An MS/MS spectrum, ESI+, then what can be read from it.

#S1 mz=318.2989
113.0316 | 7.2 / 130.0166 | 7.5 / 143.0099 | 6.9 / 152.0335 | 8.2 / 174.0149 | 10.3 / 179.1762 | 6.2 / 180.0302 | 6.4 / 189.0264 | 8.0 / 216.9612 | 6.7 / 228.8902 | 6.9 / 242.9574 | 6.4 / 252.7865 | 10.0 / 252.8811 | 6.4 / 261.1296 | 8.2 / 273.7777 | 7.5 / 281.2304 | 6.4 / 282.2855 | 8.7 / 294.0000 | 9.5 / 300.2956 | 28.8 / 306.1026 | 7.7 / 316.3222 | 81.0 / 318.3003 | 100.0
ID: Tentative composition C18H40NO3+. Some main peaks are unassigned, so the spectrum may be mixed. Retention 457 s.

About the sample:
Sample origin: Mus musculus
MS platform: Bruker impact HD (Q-TOF)
Time: embryonic day 15.5
Title: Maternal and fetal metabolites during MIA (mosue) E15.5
Tags: pregnancy, microbiome, fetomaternal, E15.5
